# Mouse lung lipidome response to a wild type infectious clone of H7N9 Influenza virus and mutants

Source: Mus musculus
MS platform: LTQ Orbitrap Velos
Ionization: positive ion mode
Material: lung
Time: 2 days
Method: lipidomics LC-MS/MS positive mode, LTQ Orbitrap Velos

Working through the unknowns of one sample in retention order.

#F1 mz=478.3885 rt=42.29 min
95.086 <35> = C7H11+
97.065 <17> = C6H9O+
100.112 <26> = C6H14N+
109.065 <16> = C7H9O+
109.101 <17> = C8H13+
123.080 <16> = C8H11O+
137.133 <38> = C10H17+
149.023 <80> = C8H5O3+
154.159 <100> = C10H20N+
155.142 <24>
156.174 <96> = C10H22N+
172.169 <75> = C10H22NO+
322.200 <12> = C18H28NO4+
460.341 <96>
Assignment: Tentative composition C29H52NO4+. A better scan would help confirm this. Estimated probability 0.74.

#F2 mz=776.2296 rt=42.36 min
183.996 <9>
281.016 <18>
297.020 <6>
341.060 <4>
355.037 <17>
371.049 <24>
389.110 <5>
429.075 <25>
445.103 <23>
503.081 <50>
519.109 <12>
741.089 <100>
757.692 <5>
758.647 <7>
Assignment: Reads as siloxane background ion. A better scan would help confirm this. Estimated probability 0.93.

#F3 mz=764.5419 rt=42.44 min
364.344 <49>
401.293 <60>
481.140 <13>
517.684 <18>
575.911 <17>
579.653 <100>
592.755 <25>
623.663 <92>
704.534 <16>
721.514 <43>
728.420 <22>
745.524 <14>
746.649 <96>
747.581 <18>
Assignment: Tentative composition C40H79NO10P+. Some main peaks are unassigned, so the spectrum may be mixed.

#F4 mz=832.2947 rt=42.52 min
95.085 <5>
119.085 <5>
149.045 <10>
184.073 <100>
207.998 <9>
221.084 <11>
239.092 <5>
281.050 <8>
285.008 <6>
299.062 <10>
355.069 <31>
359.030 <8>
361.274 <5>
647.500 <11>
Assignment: Reads as siloxane background ion. Estimated probability 0.95.

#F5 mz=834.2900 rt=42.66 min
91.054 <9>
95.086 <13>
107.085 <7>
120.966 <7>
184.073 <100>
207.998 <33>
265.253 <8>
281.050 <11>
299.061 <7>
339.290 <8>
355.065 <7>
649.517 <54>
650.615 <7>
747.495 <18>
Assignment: By mass alone: 107.085 C8H11+, 95.086 C7H11+, 91.054 C7H7+.

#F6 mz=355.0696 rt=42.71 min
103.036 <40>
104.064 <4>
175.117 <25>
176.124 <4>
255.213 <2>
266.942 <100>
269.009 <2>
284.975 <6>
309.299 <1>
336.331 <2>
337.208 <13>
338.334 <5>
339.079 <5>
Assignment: Reads as siloxane background ion. A better scan would help confirm this. Estimated probability 0.93.

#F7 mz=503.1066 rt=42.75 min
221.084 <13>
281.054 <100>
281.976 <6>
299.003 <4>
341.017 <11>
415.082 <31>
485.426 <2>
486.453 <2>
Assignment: Reads as siloxane background ion. A better scan would help confirm this. Estimated probability 0.93.

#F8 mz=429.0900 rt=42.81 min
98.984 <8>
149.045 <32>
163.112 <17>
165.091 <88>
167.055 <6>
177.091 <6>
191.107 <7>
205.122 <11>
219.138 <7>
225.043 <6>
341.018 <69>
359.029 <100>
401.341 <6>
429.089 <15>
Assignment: Reads as siloxane background ion. Estimated probability 0.95.

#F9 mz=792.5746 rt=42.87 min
95.086 <6> = C7H11+
97.101 <2>
109.101 <5> = C8H13+
121.101 <2>
123.117 <4>
137.133 <2>
184.073 <3>
198.974 <17>
216.985 <2>
239.237 <5> = C16H31O+
263.237 <5> = C18H31O+
313.274 <7> = C19H37O3+
337.274 <8> = C21H37O3+
575.503 <100> = C37H67O4+
Assignment: Tentative composition C42H83NO10P+.

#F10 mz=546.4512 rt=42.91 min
289.230 <2>
361.345 <6> = C25H45O+
425.517 <3>
447.336 <100> = C27H45NO4+•
448.353 <2>
464.978 <3>
483.341 <5>
485.592 <2>
486.405 <3>
487.352 <2>
501.414 <4>
510.476 <2>
528.378 <19>
529.431 <19>
Assignment: Tentative composition C34H60NO4+. Estimated probability 0.58.

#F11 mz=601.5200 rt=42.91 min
93.070 <26> = C7H9+
95.086 <64> = C7H11+
97.101 <18> = C7H13+
107.086 <24> = C8H11+
109.101 <43> = C8H13+
121.101 <29> = C9H13+
123.117 <24> = C9H15+
133.101 <10> = C10H13+
135.117 <22> = C10H15+
137.132 <11> = C10H17+
149.132 <11> = C11H17+
163.148 <18> = C12H19+
265.252 <11> = C18H33O+
601.518 <100> = precursor
Assignment: Ion C39H69O4+, likely [M+H-H2O]+ of C39H70O5; structure open. Estimated probability 0.83.

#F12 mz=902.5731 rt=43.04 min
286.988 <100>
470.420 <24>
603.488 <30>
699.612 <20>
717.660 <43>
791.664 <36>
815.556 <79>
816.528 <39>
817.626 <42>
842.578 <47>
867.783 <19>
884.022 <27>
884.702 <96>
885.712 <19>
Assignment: Tentative composition C47H85NO13P+.

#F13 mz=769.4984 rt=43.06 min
194.947 <41>
313.278 <3>
314.248 <2>
439.296 <2>
513.270 <2>
575.554 <37>
576.168 <2>
597.540 <100> = C37H74O3P+
598.582 <3>
615.580 <6>
628.580 <2>
688.633 <2>
751.613 <1>
Assignment: Tentative composition C40H75NaO10P+.

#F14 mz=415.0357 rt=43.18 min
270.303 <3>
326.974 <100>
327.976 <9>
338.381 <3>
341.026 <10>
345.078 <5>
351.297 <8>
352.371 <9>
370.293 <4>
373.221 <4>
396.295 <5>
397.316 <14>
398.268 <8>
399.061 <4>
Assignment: Reads as inorganic or metal-containing ion. A better scan would help confirm this. Estimated probability 0.78.

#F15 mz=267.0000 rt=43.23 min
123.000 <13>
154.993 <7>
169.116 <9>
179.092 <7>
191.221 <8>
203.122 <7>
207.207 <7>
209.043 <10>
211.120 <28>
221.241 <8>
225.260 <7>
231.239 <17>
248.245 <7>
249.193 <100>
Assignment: Reads as inorganic or metal-containing ion. A better scan would help confirm this. Estimated probability 0.73.

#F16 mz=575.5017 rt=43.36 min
93.070 <13> = C7H9+
95.086 <71> = C7H11+
97.101 <18> = C7H13+
107.085 <8> = C8H11+
109.101 <43> = C8H13+
121.101 <16> = C9H13+
123.117 <28> = C9H15+
133.101 <10> = C10H13+
135.117 <12> = C10H15+
137.132 <13> = C10H17+
149.132 <8> = C11H17+
239.237 <13> = C16H31O+
263.236 <17> = C18H31O+
575.503 <100> = precursor
Assignment: Tentative composition C37H67O4+. Estimated probability 0.56.

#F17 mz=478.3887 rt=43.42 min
95.086 <24> = C7H11+
97.064 <19> = C6H9O+
97.101 <20> = C7H13+
100.112 <30> = C6H14N+
123.080 <17> = C8H11O+
137.132 <29> = C10H17+
149.023 <100> = C8H5O3+
154.159 <63> = C10H20N+
156.174 <80> = C10H22N+
169.087 <21> = C9H13O3+
172.170 <60> = C10H22NO+
223.065 <21>
243.074 <15>
460.340 <83>
Assignment: Tentative composition C29H52NO4+. A better scan would help confirm this. Estimated probability 0.71.

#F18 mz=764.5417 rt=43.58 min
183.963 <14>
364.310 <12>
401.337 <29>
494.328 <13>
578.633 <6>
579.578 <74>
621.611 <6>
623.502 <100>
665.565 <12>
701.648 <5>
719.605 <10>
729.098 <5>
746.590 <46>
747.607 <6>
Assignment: Tentative composition C40H79NO10P+.

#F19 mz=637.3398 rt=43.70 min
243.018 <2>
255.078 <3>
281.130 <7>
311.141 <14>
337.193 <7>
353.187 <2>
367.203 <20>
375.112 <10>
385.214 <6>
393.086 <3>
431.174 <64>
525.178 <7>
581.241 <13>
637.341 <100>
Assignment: Tentative formulas, best first: C34H55O7P2+ (83% of fragment height).

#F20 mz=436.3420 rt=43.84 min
98.984 <69>
100.112 <100>
113.134 <6>
116.144 <5>
149.023 <43> = C8H5O3+
156.004 <5>
167.000 <7>
192.788 <7>
203.182 <5>
210.951 <10>
265.215 <6> = C17H29O2+
269.099 <6>
283.028 <5>
352.706 <6>
Assignment: Tentative composition C26H46NO4+. Another ion of the same compound would help confirm this. Estimated probability 0.64.

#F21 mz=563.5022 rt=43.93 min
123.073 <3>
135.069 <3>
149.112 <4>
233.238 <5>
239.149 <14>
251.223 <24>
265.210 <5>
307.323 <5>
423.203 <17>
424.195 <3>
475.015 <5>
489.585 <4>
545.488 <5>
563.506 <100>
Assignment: The ion is C36H67O4+. A better scan would help confirm this.

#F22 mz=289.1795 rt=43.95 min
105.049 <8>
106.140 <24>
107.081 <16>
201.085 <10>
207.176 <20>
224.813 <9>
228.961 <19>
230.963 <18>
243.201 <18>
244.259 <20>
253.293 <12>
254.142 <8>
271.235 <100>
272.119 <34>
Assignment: The ion is C18H25O3+. A better scan would help confirm this. Some main peaks are unassigned, so the spectrum may be mixed.

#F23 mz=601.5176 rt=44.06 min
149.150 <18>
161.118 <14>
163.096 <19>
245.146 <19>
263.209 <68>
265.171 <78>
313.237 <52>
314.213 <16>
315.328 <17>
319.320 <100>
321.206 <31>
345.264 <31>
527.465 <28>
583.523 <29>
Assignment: Tentative composition C39H69O4+. A better scan would help confirm this.

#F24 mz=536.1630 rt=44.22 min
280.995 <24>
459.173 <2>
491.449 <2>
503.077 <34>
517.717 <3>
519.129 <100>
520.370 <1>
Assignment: Reads as siloxane background ion. A better scan would help confirm this. Estimated probability 0.93.

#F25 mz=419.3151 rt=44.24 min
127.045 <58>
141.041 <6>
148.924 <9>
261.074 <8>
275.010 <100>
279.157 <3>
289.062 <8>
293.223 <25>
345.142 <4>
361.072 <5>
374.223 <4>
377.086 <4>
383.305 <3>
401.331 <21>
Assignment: The ion is C26H43O4+. A better scan would help confirm this. Some main peaks are unassigned, so the spectrum may be mixed.

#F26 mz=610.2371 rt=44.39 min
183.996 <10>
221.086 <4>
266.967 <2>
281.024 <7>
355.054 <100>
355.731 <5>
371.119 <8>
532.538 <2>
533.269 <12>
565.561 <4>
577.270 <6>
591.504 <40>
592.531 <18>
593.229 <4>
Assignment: Reads as siloxane background ion. A better scan would help confirm this. Estimated probability 0.93.

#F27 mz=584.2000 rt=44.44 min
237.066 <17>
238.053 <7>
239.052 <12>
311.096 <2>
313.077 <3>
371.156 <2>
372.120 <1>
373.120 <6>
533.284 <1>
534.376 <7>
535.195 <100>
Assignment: Tentative formulas, best first: C30H31N3NaO8+ (88% of fragment height).

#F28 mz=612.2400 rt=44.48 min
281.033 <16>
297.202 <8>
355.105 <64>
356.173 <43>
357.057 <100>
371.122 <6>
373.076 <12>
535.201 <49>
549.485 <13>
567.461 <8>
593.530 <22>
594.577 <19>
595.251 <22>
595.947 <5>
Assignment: Reads as siloxane background ion. A better scan would help confirm this. Estimated probability 0.93.

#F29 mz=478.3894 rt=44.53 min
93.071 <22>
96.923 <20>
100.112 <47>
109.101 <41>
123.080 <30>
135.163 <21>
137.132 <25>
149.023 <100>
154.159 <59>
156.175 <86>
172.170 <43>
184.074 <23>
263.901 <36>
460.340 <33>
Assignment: By mass alone: 172.170 C10H22NO+, 156.175 C10H22N+, 154.159 C10H20N+, 137.132 C10H17+, 109.101 C8H13+, 100.112 C6H14N+, 93.071 C7H9+.
